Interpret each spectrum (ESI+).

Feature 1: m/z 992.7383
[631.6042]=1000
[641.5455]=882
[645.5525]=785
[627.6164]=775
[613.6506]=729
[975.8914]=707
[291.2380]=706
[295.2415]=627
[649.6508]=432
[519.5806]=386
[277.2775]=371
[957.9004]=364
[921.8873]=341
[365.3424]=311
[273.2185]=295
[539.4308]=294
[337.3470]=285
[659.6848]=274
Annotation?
Ion formula probably C57H102NO12+. This scan alone may not settle the call. RT = 38.2 min

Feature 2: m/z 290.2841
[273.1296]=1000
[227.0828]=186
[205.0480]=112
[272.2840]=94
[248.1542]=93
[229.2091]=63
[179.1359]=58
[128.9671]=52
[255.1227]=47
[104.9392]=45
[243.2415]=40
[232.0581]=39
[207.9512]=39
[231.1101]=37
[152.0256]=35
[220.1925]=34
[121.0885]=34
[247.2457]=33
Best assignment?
Ion formula probably C20H36N+. This scan alone may not settle the call. Much of the strong signal is not assigned to this ion. RT = 39.0 min

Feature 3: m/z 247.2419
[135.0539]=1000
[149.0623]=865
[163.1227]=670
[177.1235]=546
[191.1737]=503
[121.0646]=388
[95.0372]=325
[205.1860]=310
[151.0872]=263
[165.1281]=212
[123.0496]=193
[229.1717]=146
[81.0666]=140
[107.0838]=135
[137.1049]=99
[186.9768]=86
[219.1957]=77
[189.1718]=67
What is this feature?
Composition C18H31+; not identified further. This scan alone may not settle the call. Much of the strong signal is not assigned to this ion. RT = 39.2 min

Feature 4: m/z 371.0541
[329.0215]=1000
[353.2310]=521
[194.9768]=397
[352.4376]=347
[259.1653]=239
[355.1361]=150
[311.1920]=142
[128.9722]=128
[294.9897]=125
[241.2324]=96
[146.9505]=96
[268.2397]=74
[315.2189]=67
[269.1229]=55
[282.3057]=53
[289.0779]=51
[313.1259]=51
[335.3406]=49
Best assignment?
Likely metal adduct ion. This scan alone may not settle the call. RT = 39.7 min

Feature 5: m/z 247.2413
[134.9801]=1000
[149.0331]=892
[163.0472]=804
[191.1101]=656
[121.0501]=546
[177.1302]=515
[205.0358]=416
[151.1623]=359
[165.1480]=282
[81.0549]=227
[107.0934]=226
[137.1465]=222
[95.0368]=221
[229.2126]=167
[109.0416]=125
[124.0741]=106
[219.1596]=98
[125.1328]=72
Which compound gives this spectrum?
Composition C18H31+; not identified further. This scan alone may not settle the call. Much of the strong signal is not assigned to this ion. RT = 42.7 min

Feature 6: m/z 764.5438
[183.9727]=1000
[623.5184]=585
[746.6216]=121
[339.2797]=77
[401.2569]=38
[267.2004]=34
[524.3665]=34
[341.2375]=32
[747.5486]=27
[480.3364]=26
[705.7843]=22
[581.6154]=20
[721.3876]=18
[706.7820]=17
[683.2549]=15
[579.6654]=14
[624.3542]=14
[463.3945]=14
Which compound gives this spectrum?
Ion formula probably C40H79NO10P+. This scan alone may not settle the call. RT = 43.7 min

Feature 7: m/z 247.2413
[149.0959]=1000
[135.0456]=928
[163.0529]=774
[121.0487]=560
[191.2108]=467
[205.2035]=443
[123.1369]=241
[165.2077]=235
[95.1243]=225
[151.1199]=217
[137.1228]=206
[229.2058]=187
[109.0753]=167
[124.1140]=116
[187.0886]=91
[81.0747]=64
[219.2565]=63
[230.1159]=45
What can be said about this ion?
Composition C18H31+; not identified further. This scan alone may not settle the call. Much of the strong signal is not assigned to this ion. RT = 43.9 min

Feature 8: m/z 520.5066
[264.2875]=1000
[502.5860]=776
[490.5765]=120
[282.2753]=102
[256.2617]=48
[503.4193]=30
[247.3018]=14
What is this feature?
Ion formula probably C34H66NO2+. Much of the strong signal is not assigned to this ion. RT = 52.3 min

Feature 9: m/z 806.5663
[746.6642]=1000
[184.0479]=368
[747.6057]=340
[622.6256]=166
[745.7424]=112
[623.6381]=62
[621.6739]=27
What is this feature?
Ion formula probably C46H81NO8P+. Much of the strong signal is not assigned to this ion. RT = 52.4 min

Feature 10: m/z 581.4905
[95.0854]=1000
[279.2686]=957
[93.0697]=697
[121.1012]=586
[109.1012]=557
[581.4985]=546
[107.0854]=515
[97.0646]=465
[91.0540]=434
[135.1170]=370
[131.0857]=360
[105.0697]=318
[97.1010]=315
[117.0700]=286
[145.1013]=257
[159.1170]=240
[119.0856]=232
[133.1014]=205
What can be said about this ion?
Tentative formulas, best first: C39H65O3+ 0.89. If right, neutral C39H64O3, [M+H]+. If C39H65O3+: peaks explained: 279.2686 C19H35O+, 159.1170 C12H15+, 145.1013 C11H13+, 135.1170 C10H15+, 133.1014 C10H13+, 131.0857 C10H11+, 121.1012 C9H13+, 119.0856 C9H11+, 117.0700 C9H9+, 109.1012 C8H13+, 107.0854 C8H11+, 105.0697 C8H9+, 97.1010 C7H13+, 97.0646 C6H9O+, 95.0854 C7H11+, 93.0697 C7H9+, 91.0540 C7H7+. RT = 53.2 min

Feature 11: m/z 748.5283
[390.3000]=1000 "C24H40NO3+"
[184.0157]=301 "C7H7NO3P+"
[359.2881]=263
[730.5924]=153
[388.3044]=84
[185.0132]=71
[624.5790]=64
[623.5707]=38
[362.2561]=32
[361.3594]=23
[607.6573]=22
[292.3584]=20
[563.7209]=19
[186.0106]=15
[387.3776]=14
Which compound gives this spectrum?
Ion formula probably C43H75NO7P+. This scan alone may not settle the call. RT = 53.4 min

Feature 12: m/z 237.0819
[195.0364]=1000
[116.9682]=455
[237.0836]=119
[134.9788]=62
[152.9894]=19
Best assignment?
Probably not a sample metabolite as such: calcium adduct ion, CaC8H21O3S+. RT = 54.1 min

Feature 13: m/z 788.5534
[146.9819]=1000 "C2H5NaO4P+"
[729.4831]=556 "C41H71NaO7P+ (C3H9N lost)"
[605.4907]=504
[279.2684]=274 "C19H35O+"
[184.0735]=271
[583.5089]=68
[603.5353]=64
[95.0854]=58 "C7H11+"
[647.5022]=46
[121.1013]=45 "C9H13+"
[109.1012]=38
[135.1170]=37
[97.0646]=35
[730.4897]=34
[93.0697]=29
[185.0772]=29
[606.4948]=28
[107.0855]=28
Annotation?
Probably PC O-36:5, C44H80NO7P, as [M+Na]+. RT = 54.4 min

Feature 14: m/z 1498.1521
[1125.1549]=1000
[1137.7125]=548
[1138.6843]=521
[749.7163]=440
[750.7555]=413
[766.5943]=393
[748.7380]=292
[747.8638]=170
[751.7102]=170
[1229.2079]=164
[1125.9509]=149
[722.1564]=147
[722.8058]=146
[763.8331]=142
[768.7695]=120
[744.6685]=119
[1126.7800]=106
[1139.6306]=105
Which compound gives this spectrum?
Ion formula probably C82H164NO17P2+. What was isolated is the M+1 isotope of that ion. RT = 57.3 min

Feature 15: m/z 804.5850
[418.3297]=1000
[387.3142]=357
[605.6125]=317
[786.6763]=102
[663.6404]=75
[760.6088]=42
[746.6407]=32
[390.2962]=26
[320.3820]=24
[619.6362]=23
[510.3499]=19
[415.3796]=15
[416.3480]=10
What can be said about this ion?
Composition C47H83NO7P+; not identified further. This scan alone may not settle the call. RT = 58.5 min

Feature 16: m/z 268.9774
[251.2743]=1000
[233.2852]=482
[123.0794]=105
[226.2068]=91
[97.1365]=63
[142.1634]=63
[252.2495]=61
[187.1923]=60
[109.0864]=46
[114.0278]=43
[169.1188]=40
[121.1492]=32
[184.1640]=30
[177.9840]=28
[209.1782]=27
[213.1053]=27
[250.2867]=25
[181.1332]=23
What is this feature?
Likely inorganic or metal-containing ion. This scan alone may not settle the call. RT = 58.7 min

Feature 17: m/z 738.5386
[164.0087]=1000 "C2H8NNaO4P+"
[695.4992]=895 "C38H73NaO7P+ (C2H5N lost)"
[294.3160]=875 "C20H40N+"
[295.3192]=845
[120.9663]=685
[293.2844]=344 "C20H37O+"
[575.5406]=340 "C38H71O3+ (C2H7NNaO4P lost)"
[597.5226]=316 "C38H70NaO3+ (C2H8NO4P lost)"
[441.2384]=266 "C21H39NaO6P+"
[307.2999]=177 "C21H39O+"
[145.9981]=131 "C2H6NNaO3P+"
[427.2230]=131 "C20H37NaO6P+"
[121.1013]=128 "C9H13+"
[135.1170]=124 "C10H15+"
[95.0854]=120 "C7H11+"
[266.2845]=106 "C18H36N+"
[296.3226]=103
[267.2881]=92
Which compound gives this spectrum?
Ion formula probably C40H78NNaO7P+. This scan alone may not settle the call. RT = 59.2 min

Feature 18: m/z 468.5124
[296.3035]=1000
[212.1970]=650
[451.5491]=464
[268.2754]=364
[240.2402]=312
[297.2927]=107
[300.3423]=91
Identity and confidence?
Ion formula probably C31H66NO+. This scan alone may not settle the call. RT = 59.8 min

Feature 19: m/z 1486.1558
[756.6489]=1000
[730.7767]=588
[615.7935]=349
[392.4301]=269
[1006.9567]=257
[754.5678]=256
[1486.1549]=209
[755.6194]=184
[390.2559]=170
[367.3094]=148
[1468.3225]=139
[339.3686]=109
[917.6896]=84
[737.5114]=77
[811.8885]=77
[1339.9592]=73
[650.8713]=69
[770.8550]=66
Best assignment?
Ion formula probably C82H164N2NaO14P2+. This ion alone may not settle the call. Much of the strong signal is not assigned to this ion. RT = 60.6 min

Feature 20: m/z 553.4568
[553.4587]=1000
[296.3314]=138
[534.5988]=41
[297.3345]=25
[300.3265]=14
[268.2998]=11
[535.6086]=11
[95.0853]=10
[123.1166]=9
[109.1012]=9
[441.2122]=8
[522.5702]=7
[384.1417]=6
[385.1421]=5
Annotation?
Ion formula probably C35H62NaO3+. This ion alone may not settle the call. RT = 62.2 min

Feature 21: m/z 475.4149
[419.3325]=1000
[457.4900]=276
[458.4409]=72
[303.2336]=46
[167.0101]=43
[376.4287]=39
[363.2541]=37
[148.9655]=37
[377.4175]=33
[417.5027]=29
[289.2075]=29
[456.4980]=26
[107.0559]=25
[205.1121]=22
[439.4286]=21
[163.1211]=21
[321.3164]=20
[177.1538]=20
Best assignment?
Ion formula probably C31H55O3+. This scan alone may not settle the call. Much of the strong signal is not assigned to this ion. RT = 62.3 min

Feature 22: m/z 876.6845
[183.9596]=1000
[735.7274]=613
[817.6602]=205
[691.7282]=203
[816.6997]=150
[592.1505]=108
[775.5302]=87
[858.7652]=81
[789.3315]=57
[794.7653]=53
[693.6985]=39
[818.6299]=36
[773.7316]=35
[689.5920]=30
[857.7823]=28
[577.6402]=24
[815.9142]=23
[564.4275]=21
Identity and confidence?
Ion formula probably C52H95NO7P+. This scan alone may not settle the call. RT = 62.4 min

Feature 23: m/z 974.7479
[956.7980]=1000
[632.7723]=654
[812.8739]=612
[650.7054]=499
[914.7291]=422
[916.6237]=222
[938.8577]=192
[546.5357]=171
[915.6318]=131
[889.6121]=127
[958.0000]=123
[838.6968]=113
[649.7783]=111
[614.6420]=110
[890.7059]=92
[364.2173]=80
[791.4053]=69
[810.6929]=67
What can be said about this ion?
Ion formula probably C54H104NO13+. This scan alone may not settle the call. RT = 62.4 min

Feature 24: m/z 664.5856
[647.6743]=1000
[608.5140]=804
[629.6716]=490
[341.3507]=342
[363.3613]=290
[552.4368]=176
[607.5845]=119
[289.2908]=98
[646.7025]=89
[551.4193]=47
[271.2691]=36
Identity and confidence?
Likely inorganic or metal-containing ion. RT = 62.6 min

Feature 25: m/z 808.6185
[765.5773]=1000 "C45H82O7P+ (C2H5N lost)"
[164.0087]=975
[120.9663]=551
[645.6187]=324 "C43H81O3+ (C4H6NO4P lost)"
[667.6012]=314 "C45H79O3+ (C2H8NO4P lost)"
[184.0736]=287 "C5H15NO4P+"
[307.3001]=284 "C21H39O+"
[497.3013]=239 "C27H46O6P+"
[808.6170]=123 "precursor"
[145.9981]=122
[135.1171]=95 "C10H15+"
[766.5803]=93
[95.0855]=92 "C7H11+"
[121.1013]=90 "C9H13+"
[363.3628]=86 "C25H47O+"
[441.2383]=78
[146.9821]=73
[109.1012]=71 "C8H13+"
Identity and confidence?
Ion formula probably C47H87NO7P+. Likely class: Glycerophospholipids. RT = 65.0 min

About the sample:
Organism or sample type: Homo sapiens
Acquired on: LTQ Orbitrap Velos
Preparation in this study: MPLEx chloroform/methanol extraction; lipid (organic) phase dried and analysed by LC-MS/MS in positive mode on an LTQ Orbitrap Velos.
Sample metadata: treatment: MERS-CoV delta4b mutant infection; method: lipidomics, positive mode; material: Calu-3 2B4 cells; time: 12 hours
Title: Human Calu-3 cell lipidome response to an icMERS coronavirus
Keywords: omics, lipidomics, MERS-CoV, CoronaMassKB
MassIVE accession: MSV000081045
